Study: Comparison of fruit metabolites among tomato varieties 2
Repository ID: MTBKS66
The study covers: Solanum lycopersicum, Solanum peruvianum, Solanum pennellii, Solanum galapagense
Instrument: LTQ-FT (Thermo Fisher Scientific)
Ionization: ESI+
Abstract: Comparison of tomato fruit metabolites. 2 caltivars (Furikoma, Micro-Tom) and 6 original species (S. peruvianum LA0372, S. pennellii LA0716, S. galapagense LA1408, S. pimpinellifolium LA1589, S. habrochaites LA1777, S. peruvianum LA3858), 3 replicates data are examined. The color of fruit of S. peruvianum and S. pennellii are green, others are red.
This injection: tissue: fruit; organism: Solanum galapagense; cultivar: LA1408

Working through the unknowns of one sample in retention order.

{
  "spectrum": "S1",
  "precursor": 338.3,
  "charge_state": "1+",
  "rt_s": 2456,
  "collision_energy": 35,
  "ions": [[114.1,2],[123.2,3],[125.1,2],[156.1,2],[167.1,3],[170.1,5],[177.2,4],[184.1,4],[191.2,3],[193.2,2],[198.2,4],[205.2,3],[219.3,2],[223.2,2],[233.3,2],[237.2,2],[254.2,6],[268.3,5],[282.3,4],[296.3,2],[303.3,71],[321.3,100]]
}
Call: Best ion formula, uncertain: C22H44NO+. This scan alone may not settle the call.

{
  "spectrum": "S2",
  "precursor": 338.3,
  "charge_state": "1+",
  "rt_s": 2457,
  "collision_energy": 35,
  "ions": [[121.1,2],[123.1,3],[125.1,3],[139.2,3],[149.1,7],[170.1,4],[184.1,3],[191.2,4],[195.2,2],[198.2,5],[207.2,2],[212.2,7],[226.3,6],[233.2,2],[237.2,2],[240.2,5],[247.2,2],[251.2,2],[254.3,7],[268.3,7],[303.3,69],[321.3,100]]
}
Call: Ion formula C22H44NO+; adduct and structure open. This scan alone may not settle the call.

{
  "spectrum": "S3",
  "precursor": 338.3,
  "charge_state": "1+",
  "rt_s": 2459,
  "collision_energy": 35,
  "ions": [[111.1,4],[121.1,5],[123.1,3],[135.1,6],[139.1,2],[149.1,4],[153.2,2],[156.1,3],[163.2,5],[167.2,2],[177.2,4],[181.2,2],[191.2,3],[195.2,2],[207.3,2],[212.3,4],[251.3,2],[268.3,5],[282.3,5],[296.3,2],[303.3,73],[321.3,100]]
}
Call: Best ion formula, uncertain: C22H44NO+. This scan alone may not settle the call.

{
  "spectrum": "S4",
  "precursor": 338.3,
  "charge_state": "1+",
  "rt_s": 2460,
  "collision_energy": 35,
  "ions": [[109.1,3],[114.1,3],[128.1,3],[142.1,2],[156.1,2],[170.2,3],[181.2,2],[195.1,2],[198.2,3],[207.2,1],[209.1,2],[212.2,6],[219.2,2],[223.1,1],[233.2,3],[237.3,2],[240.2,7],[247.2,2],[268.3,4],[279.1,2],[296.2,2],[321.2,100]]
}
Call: Best ion formula, uncertain: C22H44NO+. This scan alone may not settle the call.

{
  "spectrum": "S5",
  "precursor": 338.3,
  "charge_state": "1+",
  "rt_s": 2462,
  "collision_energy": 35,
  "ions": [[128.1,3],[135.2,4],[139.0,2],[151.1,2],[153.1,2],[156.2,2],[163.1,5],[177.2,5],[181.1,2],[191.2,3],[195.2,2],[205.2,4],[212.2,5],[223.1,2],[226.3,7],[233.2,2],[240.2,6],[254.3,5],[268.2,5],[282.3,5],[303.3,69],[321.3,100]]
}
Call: Best ion formula, uncertain: C22H44NO+. This scan alone may not settle the call.

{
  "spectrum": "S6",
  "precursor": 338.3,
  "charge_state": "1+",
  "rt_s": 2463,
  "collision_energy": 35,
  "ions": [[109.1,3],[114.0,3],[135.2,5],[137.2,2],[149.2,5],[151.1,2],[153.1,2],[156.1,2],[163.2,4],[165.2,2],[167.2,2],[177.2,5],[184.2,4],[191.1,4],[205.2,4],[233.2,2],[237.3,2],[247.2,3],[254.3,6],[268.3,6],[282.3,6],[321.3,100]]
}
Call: Best ion formula, uncertain: C22H44NO+. This scan alone may not settle the call.

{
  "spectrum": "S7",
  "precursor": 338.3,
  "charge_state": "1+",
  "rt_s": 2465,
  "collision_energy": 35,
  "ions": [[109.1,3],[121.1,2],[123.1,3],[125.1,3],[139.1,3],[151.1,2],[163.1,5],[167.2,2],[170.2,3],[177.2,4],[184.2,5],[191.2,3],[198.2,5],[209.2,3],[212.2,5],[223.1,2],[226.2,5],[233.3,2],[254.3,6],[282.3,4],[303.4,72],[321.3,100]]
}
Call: Best ion formula, uncertain: C22H44NO+. This scan alone may not settle the call.

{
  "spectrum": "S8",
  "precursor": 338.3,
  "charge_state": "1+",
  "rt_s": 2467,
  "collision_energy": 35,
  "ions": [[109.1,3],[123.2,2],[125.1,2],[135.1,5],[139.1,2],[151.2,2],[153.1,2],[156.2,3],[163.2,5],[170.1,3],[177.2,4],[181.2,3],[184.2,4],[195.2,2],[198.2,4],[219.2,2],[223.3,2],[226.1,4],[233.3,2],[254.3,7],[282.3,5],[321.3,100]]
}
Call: Ion formula C22H44NO+; adduct and structure open. This scan alone may not settle the call.
